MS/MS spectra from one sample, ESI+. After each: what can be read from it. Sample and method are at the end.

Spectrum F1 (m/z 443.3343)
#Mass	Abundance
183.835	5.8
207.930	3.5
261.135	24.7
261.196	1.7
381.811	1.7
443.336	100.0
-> Tentative composition C23H48NaO6+. A better scan would help confirm this. Retention time: 8.2 min.

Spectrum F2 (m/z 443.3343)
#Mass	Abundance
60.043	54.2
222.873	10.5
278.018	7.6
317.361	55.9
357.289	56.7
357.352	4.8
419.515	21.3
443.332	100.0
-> Tentative composition C23H48NaO6+. A better scan would help confirm this. Some main peaks are unassigned, so the spectrum may be mixed. Retention time: 8.2 min.

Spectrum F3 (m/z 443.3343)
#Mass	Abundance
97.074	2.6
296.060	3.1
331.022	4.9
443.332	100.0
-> Tentative composition C23H48NaO6+. A better scan would help confirm this. Retention time: 8.3 min.

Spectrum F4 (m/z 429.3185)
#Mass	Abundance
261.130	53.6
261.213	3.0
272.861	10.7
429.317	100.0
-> Tentative composition C22H46NaO6+. Retention time: 8.3 min.

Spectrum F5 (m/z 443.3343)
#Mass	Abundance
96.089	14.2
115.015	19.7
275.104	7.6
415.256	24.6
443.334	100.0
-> Tentative composition C23H48NaO6+. A better scan would help confirm this. Retention time: 8.6 min.

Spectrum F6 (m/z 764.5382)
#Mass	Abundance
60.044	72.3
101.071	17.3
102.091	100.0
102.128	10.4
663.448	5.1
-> By mass alone: 101.071 C4H9N2O+, 60.044 C2H6NO+. No formula scored well. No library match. Retention time: 8.6 min.

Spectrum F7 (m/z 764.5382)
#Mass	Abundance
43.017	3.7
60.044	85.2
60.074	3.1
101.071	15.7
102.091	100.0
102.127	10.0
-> By mass alone: 102.127 C6H16N+, 102.091 C5H12NO+, 101.071 C4H9N2O+, 60.044 C2H6NO+. No formula scored well. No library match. Retention time: 8.6 min.

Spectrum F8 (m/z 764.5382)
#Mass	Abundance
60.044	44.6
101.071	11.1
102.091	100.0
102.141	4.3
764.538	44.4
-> By mass alone: 102.091 C5H12NO+, 101.071 C4H9N2O+, 60.044 C2H6NO+. No formula scored well. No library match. Retention time: 8.6 min.

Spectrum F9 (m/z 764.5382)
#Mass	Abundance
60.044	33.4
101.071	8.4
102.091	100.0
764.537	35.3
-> By mass alone: 102.091 C5H12NO+, 101.071 C4H9N2O+, 60.044 C2H6NO+. No formula scored well. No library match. Retention time: 8.7 min.

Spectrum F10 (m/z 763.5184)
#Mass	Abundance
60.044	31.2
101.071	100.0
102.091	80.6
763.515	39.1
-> By mass alone: 102.091 C5H12NO+, 101.071 C4H9N2O+, 60.044 C2H6NO+. No formula scored well. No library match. Retention time: 8.7 min.

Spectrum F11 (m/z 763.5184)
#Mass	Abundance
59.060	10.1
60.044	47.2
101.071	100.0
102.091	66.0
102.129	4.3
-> By mass alone: 102.091 C5H12NO+, 101.071 C4H9N2O+, 60.044 C2H6NO+, 59.060 C2H7N2+. No formula scored well. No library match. Retention time: 8.7 min.

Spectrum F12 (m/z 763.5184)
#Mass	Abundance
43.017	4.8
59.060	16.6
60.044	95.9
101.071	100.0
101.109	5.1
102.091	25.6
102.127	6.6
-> By mass alone: 102.127 C6H16N+, 102.091 C5H12NO+, 101.071 C4H9N2O+, 60.044 C2H6NO+, 59.060 C2H7N2+. No formula scored well. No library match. Retention time: 8.7 min.

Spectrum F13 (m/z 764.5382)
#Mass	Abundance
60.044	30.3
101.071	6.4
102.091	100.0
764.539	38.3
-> By mass alone: 102.091 C5H12NO+, 101.071 C4H9N2O+, 60.044 C2H6NO+. No formula scored well. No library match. Retention time: 8.7 min.

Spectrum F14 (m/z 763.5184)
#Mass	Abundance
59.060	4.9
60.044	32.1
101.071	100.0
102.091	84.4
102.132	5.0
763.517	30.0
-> By mass alone: 102.091 C5H12NO+, 101.071 C4H9N2O+, 60.044 C2H6NO+. No formula scored well. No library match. Retention time: 8.7 min.

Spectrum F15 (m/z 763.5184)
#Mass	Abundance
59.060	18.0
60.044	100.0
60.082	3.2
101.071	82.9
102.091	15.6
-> By mass alone: 102.091 C5H12NO+, 101.071 C4H9N2O+, 60.044 C2H6NO+, 59.060 C2H7N2+. No formula scored well. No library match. Retention time: 8.7 min.

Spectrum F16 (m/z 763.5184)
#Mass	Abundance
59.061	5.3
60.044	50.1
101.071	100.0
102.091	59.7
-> By mass alone: 102.091 C5H12NO+, 101.071 C4H9N2O+, 60.044 C2H6NO+, 59.061 C2H7N2+. No formula scored well. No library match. Retention time: 8.8 min.

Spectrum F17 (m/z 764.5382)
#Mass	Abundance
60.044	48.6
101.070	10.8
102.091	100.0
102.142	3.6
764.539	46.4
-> By mass alone: 102.091 C5H12NO+, 101.070 C4H9N2O+, 60.044 C2H6NO+. No formula scored well. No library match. Retention time: 8.8 min.

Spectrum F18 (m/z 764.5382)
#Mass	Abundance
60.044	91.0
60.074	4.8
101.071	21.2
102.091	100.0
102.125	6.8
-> By mass alone: 102.091 C5H12NO+, 101.071 C4H9N2O+, 60.044 C2H6NO+. No formula scored well. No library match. Retention time: 8.8 min.

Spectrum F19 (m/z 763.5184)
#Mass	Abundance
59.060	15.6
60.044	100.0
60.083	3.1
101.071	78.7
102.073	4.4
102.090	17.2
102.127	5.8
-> By mass alone: 102.127 C6H16N+, 101.071 C4H9N2O+, 60.044 C2H6NO+, 59.060 C2H7N2+. No formula scored well. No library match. Retention time: 8.8 min.

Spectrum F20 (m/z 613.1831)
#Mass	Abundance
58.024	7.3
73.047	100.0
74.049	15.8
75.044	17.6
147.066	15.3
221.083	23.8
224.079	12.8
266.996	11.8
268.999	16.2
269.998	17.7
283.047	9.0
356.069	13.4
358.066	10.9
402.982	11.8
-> Likely siloxane background ion. A better scan would help confirm this. Retention time: 8.8 min.

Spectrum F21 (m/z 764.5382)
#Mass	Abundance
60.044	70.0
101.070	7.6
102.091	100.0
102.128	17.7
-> By mass alone: 102.128 C6H16N+, 60.044 C2H6NO+. No formula scored well. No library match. Retention time: 8.9 min.

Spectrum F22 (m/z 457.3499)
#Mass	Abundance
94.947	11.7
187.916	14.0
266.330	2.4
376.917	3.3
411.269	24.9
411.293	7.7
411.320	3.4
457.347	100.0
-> Tentative composition C24H50NaO6+. A better scan would help confirm this. Retention time: 8.9 min.

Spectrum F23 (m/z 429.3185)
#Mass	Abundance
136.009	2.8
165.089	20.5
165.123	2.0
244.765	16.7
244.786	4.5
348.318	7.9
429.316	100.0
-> Tentative composition C22H46NaO6+. A better scan would help confirm this. Retention time: 9.0 min.

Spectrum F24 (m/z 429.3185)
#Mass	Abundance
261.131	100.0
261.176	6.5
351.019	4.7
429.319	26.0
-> Tentative composition C22H46NaO6+. Retention time: 9.0 min.

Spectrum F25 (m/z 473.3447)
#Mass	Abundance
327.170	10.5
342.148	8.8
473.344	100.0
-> Tentative composition C24H50NaO7+. A better scan would help confirm this. Retention time: 9.0 min.

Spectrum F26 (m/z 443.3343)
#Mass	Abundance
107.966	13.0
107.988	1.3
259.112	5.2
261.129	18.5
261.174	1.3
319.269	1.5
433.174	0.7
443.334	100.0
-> Tentative composition C23H48NaO6+. Likely class: Organooxygen compounds. Retention time: 9.1 min.
Possible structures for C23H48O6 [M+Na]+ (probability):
  2-[2-[2-[2-(2-tridecoxyethoxy)ethoxy]ethoxy]ethoxy]ethanol, CCCCCCCCCCCCCOCCOCCOCCOCCOCCO (0.17)
  CCCCCCCCC(CCCC)OCCOCCOCCOCCOCCO (0.07)
  CCCCCCCC(CCCCC)OCCOCCOCCOCCOCCO (0.05)
  CCCCCCCCCC(CCC)OCCOCCOCCOCCOCCO (0.04)
  none of these (0.67)

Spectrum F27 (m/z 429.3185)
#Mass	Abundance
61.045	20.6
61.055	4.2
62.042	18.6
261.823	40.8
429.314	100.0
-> Tentative composition C22H46NaO6+. A better scan would help confirm this. Retention time: 9.2 min.

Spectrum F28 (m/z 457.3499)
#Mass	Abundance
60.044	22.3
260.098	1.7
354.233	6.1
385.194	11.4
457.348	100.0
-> Tentative composition C24H50NaO6+. A better scan would help confirm this. Retention time: 9.3 min.

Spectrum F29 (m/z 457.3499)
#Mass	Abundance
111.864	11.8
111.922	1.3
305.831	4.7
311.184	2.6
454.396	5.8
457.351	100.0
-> The ion is C24H50NaO6+. A better scan would help confirm this. Retention time: 9.5 min.

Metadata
Organism: Thapsia garganica
Preparation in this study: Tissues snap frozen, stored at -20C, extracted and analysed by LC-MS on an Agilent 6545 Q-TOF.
Title: Thapsia Chemical Defense
